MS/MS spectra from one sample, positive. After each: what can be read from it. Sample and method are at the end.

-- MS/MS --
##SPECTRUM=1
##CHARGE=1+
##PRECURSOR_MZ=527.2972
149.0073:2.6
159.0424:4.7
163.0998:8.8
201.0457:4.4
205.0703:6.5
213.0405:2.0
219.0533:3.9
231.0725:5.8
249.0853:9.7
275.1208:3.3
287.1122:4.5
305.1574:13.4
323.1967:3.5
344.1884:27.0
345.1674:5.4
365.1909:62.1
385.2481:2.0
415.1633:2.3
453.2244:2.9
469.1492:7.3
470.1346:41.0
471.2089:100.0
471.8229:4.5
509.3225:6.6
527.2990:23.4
Best ion formula, uncertain: C31H43O7+. This scan alone may not settle the call. Some main peaks are unassigned, so the spectrum may be mixed. RT = 19.4 min

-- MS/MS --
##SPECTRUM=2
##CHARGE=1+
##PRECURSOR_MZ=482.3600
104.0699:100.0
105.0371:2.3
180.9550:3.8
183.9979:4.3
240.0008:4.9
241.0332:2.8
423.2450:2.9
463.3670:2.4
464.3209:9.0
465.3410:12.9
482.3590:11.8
Tentatively the lipid LPC O-16:0 (C24H52NO6P, [M+H]+). This scan alone may not settle the call. RT = 19.4 min.
Peaks:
104.0699 = C4H10NO2+
482.3590 = C24H53NO6P+ precursor

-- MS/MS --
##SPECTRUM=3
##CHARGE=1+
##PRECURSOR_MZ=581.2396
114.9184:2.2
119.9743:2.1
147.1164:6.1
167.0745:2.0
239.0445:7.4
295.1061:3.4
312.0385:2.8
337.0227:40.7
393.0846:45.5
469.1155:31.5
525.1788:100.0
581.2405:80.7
Losses from the precursor: C4H8 to 525.1788. Small ions: 147.1164 C11H15+. Formula: undetermined. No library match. RT = 19.4 min

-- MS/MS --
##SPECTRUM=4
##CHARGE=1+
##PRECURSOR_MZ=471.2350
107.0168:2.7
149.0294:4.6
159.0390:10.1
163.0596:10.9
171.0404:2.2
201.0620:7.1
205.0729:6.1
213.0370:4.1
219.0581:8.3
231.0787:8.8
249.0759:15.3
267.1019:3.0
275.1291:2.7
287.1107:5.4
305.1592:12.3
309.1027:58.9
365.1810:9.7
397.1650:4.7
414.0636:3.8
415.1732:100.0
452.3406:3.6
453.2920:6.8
Ion C27H35O7+, likely [M+H]+ of C27H34O7; structure open. This scan alone may not settle the call. RT = 19.4 min.
Structure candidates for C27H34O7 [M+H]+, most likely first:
CC(C)(C)c1cc(CCC(=O)OCC2(COC(=O)CCc3ccc(O)cc3)COC2)ccc1O (in silico) 0.16
other 0.84
Peaks:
163.0596 = C6H11O5+
231.0787 = C17H11O+
287.1107 = C13H19O7+
305.1592 = C14H25O7+
415.1732 = C23H27O7+

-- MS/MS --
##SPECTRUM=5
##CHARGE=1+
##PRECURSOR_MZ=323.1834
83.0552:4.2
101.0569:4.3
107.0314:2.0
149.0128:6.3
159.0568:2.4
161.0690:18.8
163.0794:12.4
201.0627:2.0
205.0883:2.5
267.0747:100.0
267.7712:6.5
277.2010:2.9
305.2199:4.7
Best ion formula, uncertain: C18H27O5+. This scan alone may not settle the call. Some main peaks are unassigned, so the spectrum may be mixed. RT = 19.4 min

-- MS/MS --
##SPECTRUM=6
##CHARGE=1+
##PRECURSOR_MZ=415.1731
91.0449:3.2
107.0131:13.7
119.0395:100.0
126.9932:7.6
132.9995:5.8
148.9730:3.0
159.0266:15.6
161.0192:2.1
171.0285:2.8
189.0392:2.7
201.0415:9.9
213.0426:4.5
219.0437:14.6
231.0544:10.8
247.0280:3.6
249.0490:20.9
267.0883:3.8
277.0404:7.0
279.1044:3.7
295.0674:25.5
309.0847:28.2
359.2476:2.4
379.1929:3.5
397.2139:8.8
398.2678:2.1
Ion formula C23H27O7+; adduct and structure open. This scan alone may not settle the call. Some main peaks are unassigned, so the spectrum may be mixed. RT = 19.5 min

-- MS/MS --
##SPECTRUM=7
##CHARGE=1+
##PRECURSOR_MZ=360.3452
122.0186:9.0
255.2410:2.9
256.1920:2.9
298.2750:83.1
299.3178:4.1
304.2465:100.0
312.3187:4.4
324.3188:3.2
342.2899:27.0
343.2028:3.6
Best ion formula, uncertain: C21H46NO3+. This scan alone may not settle the call. RT = 19.5 min

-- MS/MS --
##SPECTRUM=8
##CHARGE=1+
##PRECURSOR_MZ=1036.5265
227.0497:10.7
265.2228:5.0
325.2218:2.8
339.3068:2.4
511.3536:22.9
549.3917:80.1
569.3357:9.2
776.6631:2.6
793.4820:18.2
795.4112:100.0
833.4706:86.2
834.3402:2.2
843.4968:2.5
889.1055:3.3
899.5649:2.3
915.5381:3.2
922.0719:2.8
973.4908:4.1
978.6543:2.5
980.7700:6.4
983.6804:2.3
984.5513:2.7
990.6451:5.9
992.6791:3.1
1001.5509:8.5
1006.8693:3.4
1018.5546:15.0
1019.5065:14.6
Best ion formula, uncertain: C49H82NO22+. RT = 19.7 min.
Peaks:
511.3536 = C36H47O2+
793.4820 = C47H69O10+
795.4112 = C41H63O15+
833.4706 = C38H73O19+

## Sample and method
Organism or sample type: Homo sapiens
MS platform: LTQ Orbitrap Velos
Study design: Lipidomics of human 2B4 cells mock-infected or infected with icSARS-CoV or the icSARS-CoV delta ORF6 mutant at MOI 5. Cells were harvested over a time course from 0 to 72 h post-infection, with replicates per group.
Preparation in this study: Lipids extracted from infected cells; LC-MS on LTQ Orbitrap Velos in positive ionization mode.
Sample: dose: MOI 5; method: lipidomics, positive ionization, LTQ Orbitrap Velos; strain: 2B4; treatment: icSARS-CoV infection; material: cells; time: 0 h post-infection
Project: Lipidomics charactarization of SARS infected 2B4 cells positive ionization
Keywords: proteomics
